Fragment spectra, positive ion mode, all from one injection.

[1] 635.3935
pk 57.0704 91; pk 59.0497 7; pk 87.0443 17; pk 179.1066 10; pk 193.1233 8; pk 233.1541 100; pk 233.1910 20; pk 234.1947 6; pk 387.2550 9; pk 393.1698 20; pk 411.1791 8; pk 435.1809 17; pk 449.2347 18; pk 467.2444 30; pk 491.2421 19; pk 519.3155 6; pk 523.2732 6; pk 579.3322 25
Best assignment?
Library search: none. Formula candidates: C39H55O7+ 0.37. Precursor loses C4H8 to 579.3322. By mass alone: 87.0443 C4H7O2+, 59.0497 C3H7O+, 57.0704 C4H9+. Elutes at 358 s.

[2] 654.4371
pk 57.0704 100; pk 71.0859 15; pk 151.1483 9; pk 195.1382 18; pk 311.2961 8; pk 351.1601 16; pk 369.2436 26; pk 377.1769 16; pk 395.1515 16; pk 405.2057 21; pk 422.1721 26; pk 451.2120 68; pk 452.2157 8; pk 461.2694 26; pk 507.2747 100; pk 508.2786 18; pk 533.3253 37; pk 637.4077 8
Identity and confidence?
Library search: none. Formula: undetermined. By mass alone: 151.1483 C11H19+, 71.0859 C5H11+, 57.0704 C4H9+. Elutes at 359 s.

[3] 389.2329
pk 57.0704 11 C4H9+; pk 69.0702 5 C5H9+; pk 89.0598 7; pk 103.0879 5; pk 153.0996 6; pk 209.8744 6; pk 297.1486 21; pk 315.1589 100 C19H23O4+; pk 316.1638 6
What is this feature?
Tentative composition C23H33O5+. (p = 0.65). Elutes at 359 s.

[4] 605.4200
pk 57.0704 32 C4H9+; pk 133.1013 7 C10H13+; pk 135.0804 5 C9H11O+; pk 135.1170 6 C10H15+; pk 137.0965 6 C9H13O+; pk 149.0969 7 C10H13O+; pk 167.1064 4 C10H15O2+; pk 175.1124 8 C12H15O+; pk 177.1277 48 C12H17O+; pk 179.1070 18 C11H15O2+; pk 193.1230 5 C12H17O2+; pk 221.1547 2; pk 233.1904 100 C16H25O+; pk 250.1925 2; pk 263.1643 6 C16H23O3+
Which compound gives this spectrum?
Tentative composition C39H57O5+. (p = 0.77). Elutes at 360 s.

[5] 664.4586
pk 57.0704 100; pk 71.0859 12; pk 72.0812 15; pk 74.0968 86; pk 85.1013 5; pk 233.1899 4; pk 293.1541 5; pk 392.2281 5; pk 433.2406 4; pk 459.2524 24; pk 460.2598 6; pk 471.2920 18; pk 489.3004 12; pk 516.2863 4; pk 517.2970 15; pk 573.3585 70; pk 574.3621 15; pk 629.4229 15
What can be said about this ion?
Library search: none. Formula: undetermined. Precursor loses H2O + NH3 to 629.4229. By mass alone: 85.1013 C6H13+, 74.0968 C4H12N+, 72.0812 C4H10N+, 71.0859 C5H11+, 57.0704 C4H9+. Elutes at 360 s.

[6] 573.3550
pk 57.0704 61 C4H9+; pk 74.0969 18; pk 123.8582 2; pk 149.1333 4 C11H17+; pk 167.1441 3 C11H19O+; pk 177.1272 4 C12H17O+; pk 195.1385 9 C12H19O2+; pk 296.8106 3; pk 340.1646 3; pk 431.2566 3; pk 487.3206 30; pk 573.3536 100 C35H50NaO5+ precursor
What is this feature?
Tentative composition C35H50NaO5+. This ion alone may not settle the call. (p = 0.68). Elutes at 361 s.

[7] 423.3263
pk 57.0704 100 C4H9+; pk 69.0705 3; pk 71.0859 92 C5H11+; pk 73.0292 3; pk 85.1014 46 C6H13+; pk 89.0603 3; pk 227.1077 2; pk 241.1214 11 C16H17O2+; pk 423.3318 14
Which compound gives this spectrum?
Tentative composition C29H43O2+. (p = 0.58). Elutes at 363 s.

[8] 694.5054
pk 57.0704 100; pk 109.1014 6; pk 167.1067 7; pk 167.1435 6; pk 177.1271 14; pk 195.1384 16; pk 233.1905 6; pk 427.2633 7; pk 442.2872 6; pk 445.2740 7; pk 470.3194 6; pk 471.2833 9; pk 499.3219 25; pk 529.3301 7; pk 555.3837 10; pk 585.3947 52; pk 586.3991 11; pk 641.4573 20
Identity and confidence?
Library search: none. Formula: undetermined. By mass alone: 167.1435 C11H19O+, 109.1014 C8H13+, 57.0704 C4H9+. Elutes at 363 s.

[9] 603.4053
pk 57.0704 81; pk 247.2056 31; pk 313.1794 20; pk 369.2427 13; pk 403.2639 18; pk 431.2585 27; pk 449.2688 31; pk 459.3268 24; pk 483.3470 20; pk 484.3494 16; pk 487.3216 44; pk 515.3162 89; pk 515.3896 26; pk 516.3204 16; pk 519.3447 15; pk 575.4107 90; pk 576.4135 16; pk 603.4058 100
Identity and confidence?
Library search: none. Formula candidates: C39H55O5+ 0.28. Precursor loses CO to 575.4107. By mass alone: 57.0704 C4H9+. Elutes at 366 s.

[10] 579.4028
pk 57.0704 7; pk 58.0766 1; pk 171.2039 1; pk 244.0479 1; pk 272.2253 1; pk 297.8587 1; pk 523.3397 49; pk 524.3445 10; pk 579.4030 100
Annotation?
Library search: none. Formula: undetermined. Precursor loses C4H8 to 523.3397. By mass alone: 57.0704 C4H9+. Elutes at 367 s.

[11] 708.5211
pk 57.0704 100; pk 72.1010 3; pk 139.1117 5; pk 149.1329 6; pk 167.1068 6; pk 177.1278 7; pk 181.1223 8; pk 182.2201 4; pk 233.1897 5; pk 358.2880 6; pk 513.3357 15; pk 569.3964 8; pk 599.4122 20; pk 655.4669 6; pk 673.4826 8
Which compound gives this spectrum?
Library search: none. Formula: undetermined. By mass alone: 149.1329 C11H17+, 57.0704 C4H9+. Elutes at 369 s.

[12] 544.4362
pk 57.0704 90 C4H9+; pk 82.8880 2; pk 151.1481 2; pk 195.1377 12 C12H19O2+; pk 208.8898 2; pk 257.1549 4 C17H21O2+; pk 311.2006 3; pk 367.2645 3; pk 375.2034 2; pk 397.2738 3; pk 398.4324 2; pk 416.9395 2; pk 423.3269 52; pk 424.3311 5; pk 450.6870 3; pk 488.2911 3; pk 509.3997 100 C34H53O3+; pk 510.4037 13
Which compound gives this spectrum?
Tentative composition C34H58NO4+. (p = 0.70). Elutes at 371 s.

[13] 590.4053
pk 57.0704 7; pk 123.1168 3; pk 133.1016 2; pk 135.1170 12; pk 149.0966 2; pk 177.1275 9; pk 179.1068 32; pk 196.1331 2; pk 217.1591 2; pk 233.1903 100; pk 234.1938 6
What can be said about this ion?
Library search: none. Formula: undetermined. By mass alone: 135.1170 C10H15+, 57.0704 C4H9+. Elutes at 372 s.

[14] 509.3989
pk 57.0705 100 C4H9+; pk 71.0859 8 C5H11+; pk 89.0597 9; pk 126.1627 7; pk 133.0856 7; pk 168.2164 7; pk 176.9510 7; pk 199.0957 13; pk 206.1557 6; pk 335.9234 7; pk 423.3268 37; pk 509.4009 9 C27H58O6P+ precursor
What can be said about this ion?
Tentative composition C27H58O6P+. A better scan would help confirm this. (p = 0.68). Elutes at 373 s.

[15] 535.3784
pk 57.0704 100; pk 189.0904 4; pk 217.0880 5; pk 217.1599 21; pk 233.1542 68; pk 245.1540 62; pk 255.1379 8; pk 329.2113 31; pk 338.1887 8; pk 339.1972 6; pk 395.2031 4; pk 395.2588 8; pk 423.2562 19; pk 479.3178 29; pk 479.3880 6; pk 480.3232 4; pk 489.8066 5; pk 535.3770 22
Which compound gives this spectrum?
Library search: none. Formula candidates: C35H51O4+ 0.55. If C35H51O4+: peaks explained: 479.3880 C33H51O2+, 479.3178 C31H43O4+, 395.2588 C26H35O3+, 339.1972 C22H27O3+, 329.2113 C21H29O3+, 255.1379 C17H19O2+, 245.1540 C16H21O2+, 233.1542 C15H21O2+, 217.1599 C15H21O+, 57.0704 C4H9+. Precursor loses C4H8 to 479.3178. Elutes at 373 s.

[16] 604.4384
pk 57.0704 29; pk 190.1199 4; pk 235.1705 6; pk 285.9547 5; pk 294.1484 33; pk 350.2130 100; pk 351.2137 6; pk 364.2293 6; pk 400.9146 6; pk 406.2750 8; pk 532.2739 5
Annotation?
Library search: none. Formula candidates: C39H58NO4+ 0.12. By mass alone: 57.0704 C4H9+. Elutes at 374 s.

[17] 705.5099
pk 57.0704 100 C4H9+; pk 71.0859 40 C5H11+; pk 85.1014 19 C6H13+; pk 87.0806 24 C5H11O+; pk 157.0863 13 C8H13O3+; pk 293.1163 4; pk 305.1538 7 C21H21O2+; pk 363.1582 3; pk 389.2113 8 C26H29O3+; pk 429.3149 9 C31H41O+; pk 431.2247 3; pk 431.2942 19 C30H39O2+; pk 447.3445 3; pk 473.3411 7 C33H45O2+; pk 487.3582 23 C34H47O2+; pk 515.3489 13; pk 571.4122 15 C39H55O3+; pk 705.5084 12 C45H69O6+ precursor
What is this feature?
Tentative composition C45H69O6+. (p = 0.53). Elutes at 375 s.

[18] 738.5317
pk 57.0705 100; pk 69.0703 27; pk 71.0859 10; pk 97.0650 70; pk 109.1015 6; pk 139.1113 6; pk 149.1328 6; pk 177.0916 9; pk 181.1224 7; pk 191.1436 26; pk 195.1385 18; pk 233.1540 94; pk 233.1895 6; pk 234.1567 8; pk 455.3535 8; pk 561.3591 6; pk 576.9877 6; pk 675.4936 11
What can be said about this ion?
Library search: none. Formula: undetermined. By mass alone: 149.1328 C11H17+, 109.1015 C8H13+, 71.0859 C5H11+, 69.0703 C5H9+, 57.0705 C4H9+. Elutes at 376 s.

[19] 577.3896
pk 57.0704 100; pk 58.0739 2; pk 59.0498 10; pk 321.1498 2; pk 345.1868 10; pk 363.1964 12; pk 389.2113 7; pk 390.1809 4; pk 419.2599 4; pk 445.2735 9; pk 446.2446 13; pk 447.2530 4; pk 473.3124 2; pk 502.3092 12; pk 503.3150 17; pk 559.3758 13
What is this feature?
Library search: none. Formula candidates: C37H53O5+ 0.89. If C37H53O5+: peaks explained: 559.3758 C37H51O4+, 503.3150 C33H43O4+, 447.2530 C29H35O4+, 445.2735 C30H37O3+, 389.2113 C26H29O3+, 363.1964 C24H27O3+, 345.1868 C24H25O2+, 59.0498 C3H7O+, 57.0704 C4H9+. Elutes at 376 s.

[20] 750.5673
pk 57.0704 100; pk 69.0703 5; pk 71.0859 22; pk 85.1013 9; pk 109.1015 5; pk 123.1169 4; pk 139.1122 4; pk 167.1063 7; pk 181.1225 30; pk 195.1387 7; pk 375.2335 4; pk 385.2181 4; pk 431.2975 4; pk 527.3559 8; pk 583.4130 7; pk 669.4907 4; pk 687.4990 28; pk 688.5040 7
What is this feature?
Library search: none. Formula candidates: C47H76NO6+ 0.31. By mass alone: 109.1015 C8H13+, 85.1013 C6H13+, 71.0859 C5H11+, 57.0704 C4H9+. Elutes at 377 s.

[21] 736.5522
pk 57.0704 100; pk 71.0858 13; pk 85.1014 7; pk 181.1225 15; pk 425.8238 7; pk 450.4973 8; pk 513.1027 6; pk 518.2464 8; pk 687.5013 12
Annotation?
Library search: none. Formula candidates: C46H74NO6+ 0.20. By mass alone: 85.1014 C6H13+, 71.0858 C5H11+, 57.0704 C4H9+. Elutes at 378 s.

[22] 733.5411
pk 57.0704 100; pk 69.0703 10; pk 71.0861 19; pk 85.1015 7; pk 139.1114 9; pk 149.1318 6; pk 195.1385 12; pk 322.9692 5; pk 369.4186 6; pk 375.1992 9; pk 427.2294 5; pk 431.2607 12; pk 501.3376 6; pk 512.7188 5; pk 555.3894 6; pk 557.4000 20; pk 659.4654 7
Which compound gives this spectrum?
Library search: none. Formula: undetermined. By mass alone: 149.1318 C11H17+, 85.1015 C6H13+, 71.0861 C5H11+, 69.0703 C5H9+, 57.0704 C4H9+. Elutes at 379 s.

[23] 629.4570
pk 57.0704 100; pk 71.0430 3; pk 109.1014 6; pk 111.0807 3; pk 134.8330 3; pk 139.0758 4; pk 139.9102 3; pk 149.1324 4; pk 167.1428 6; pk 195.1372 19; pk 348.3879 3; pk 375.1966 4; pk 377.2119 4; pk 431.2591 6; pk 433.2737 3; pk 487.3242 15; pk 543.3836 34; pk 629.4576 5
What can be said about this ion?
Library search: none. Formula candidates: C42H61O4+ 0.33. By mass alone: 109.1014 C8H13+, 57.0704 C4H9+. Elutes at 380 s.

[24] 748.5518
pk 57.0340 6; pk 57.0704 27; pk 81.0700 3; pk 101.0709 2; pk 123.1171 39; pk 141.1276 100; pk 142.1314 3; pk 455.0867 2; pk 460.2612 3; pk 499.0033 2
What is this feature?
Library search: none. Formula candidates: C47H74NO6+ 0.18. By mass alone: 123.1171 C9H15+, 57.0704 C4H9+, 57.0340 C3H5O+. Elutes at 380 s.

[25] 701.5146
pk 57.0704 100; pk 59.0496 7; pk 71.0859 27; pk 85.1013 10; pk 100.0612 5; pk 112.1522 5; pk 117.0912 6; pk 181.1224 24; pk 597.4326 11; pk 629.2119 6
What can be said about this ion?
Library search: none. Formula candidates: C46H69O5+ 0.23. By mass alone: 85.1013 C6H13+, 71.0859 C5H11+, 59.0496 C3H7O+, 57.0704 C4H9+. Elutes at 382 s.

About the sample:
Source given for the study: environmental samples
Acquired on: Q Exactive
Preparation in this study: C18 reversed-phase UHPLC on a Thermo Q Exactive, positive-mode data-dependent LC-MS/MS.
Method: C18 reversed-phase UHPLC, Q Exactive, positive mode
Data set: EMP 500 Metabolomics
Tags: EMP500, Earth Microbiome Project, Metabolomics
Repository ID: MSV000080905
